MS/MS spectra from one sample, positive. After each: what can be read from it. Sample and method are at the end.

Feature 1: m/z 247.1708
m/z 80.9478 (I=24), m/z 84.0630 (I=8), m/z 124.0883 (I=100), m/z 125.0913 (I=17), m/z 139.1106 (I=7) C9H15O+
m/z 148.0840 (I=5), m/z 189.1120 (I=9), m/z 204.1029 (I=5), m/z 218.1043 (I=8), m/z 247.1733 (I=7)
What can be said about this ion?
Best ion formula, uncertain: C16H23O2+. This scan alone may not settle the call. Eluted at 9.4 min.

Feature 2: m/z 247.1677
m/z 80.9485 (I=4), m/z 83.0610 (I=7) C4H7N2+, m/z 124.0875 (I=100) C6H10N3+, m/z 125.0905 (I=5), m/z 148.0890 (I=4)
m/z 165.1160 (I=14), m/z 190.1121 (I=7)
Identity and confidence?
Best ion formula, uncertain: C12H19N6+. This scan alone may not settle the call. Eluted at 9.6 min.

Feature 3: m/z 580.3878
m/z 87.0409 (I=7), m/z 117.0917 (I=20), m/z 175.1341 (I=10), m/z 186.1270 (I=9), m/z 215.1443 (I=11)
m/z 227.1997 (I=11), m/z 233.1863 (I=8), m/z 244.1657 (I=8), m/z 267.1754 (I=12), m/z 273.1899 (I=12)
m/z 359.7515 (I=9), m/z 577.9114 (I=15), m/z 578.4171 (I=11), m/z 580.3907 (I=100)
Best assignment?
Fragments with one fitting formula: 117.0917 C6H13O2+. Eluted at 9.1 min.

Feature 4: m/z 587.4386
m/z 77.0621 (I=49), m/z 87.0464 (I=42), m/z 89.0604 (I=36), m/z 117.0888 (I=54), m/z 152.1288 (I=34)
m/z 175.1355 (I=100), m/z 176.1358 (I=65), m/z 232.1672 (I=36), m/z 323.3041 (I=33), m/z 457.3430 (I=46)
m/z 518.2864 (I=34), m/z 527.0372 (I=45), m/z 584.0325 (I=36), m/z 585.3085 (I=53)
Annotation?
Fragments with one fitting formula: 89.0604 C4H9O2+. Commonly read as 89.0604 (polyethylene glycol unit), though other structures fit. Eluted at 9.4 min.

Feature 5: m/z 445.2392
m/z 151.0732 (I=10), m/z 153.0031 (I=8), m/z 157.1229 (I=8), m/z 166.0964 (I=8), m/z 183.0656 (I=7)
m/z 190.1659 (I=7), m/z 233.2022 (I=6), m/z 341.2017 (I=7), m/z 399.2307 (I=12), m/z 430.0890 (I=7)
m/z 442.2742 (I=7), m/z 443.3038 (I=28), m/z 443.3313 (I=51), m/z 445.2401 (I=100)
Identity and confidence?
Fragments with one fitting formula: 166.0964 C8H12N3O+, 157.1229 C9H17O2+. Eluted at 9.4 min.

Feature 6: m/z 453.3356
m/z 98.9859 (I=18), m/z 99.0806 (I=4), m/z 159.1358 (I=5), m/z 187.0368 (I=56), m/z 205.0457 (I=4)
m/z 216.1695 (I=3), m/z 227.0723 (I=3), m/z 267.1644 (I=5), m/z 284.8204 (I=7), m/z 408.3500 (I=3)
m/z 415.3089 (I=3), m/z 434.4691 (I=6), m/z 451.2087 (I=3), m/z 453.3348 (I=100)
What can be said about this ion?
The ion is C30H45O3+. This scan alone may not settle the call. Eluted at 9.2 min.

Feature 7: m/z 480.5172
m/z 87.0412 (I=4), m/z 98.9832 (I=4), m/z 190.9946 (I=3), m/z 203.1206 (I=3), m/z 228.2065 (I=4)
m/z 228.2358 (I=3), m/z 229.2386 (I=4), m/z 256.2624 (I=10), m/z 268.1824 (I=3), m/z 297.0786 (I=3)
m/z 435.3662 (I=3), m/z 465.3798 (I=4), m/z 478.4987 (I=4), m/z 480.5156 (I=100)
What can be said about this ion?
Best ion formula, uncertain: C32H66NO+. This scan alone may not settle the call. Eluted at 9.4 min.

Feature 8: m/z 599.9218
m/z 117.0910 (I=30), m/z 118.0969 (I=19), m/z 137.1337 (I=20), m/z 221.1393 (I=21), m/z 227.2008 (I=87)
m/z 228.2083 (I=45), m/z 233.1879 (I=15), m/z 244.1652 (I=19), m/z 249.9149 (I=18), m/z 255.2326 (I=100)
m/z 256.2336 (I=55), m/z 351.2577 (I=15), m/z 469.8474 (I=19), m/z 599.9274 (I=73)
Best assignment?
Fragments with one fitting formula: 118.0969 C4H12N3O+, 117.0910 C6H13O2+. Eluted at 9.1 min.

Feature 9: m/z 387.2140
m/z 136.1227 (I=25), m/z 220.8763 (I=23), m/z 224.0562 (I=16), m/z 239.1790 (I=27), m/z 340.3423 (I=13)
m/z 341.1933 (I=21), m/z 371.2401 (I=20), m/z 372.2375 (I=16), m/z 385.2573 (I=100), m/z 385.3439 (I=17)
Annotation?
Best ion formula, uncertain: C21H32NaO5+. Eluted at 9.3 min.

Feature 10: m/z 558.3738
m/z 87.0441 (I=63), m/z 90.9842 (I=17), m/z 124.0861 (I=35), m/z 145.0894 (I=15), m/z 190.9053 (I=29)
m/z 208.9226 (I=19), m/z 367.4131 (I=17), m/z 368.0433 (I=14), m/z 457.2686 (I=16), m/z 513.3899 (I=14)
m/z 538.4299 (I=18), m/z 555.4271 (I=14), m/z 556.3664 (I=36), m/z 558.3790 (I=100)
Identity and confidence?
Fragments with one fitting formula: 124.0861 C6H10N3+, 87.0441 C4H7O2+. Eluted at 9.2 min.

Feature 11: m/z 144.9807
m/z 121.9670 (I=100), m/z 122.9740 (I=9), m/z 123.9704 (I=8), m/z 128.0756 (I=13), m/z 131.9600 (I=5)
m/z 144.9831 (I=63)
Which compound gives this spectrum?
Likely inorganic or metal-containing ion. Eluted at 9.5 min.

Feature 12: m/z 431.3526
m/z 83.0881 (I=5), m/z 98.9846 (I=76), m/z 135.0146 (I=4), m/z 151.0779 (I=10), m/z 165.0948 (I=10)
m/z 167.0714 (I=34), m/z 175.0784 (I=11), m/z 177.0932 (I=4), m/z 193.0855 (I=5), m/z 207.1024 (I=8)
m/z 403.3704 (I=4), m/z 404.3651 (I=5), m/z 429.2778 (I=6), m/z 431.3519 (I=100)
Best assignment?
Best ion formula, uncertain: C28H47O3+. This scan alone may not settle the call. Eluted at 9.2 min.

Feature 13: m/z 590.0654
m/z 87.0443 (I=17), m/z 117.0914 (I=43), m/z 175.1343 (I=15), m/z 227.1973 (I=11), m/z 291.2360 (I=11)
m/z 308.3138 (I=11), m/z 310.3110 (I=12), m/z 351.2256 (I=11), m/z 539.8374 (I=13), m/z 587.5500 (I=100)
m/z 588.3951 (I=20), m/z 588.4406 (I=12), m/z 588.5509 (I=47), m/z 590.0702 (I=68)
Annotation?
Likely inorganic or metal-containing ion. This scan alone may not settle the call. Eluted at 9.1 min.

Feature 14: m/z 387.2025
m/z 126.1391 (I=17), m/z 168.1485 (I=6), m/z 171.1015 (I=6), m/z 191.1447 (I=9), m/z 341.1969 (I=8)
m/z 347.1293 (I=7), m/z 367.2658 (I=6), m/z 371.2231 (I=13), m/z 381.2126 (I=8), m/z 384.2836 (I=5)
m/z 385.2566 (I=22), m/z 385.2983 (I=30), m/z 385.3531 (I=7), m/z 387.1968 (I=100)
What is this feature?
Neutral losses: CH2O2 to 341.1969. Fragments with one fitting formula: 168.1485 C9H18N3+. Eluted at 9.3 min.

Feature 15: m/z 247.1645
m/z 124.0886 (I=100), m/z 125.0927 (I=8), m/z 148.0845 (I=7), m/z 165.1114 (I=10) C7H17O4+, m/z 184.2012 (I=6)
m/z 206.1374 (I=22) C9H20NO4+, m/z 247.1673 (I=25) C11H23N2O4+ precursor
What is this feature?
Best ion formula, uncertain: C11H23N2O4+. This scan alone may not settle the call. Eluted at 9.5 min.

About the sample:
Sample origin: Homo sapiens
Acquired on: maXis impact HD
Material: stool (fecal swab)
Method: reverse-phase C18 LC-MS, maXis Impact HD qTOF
Extract: 90% ethanol-water
Study: American Gut Phase 1 - Metabolomics
MassIVE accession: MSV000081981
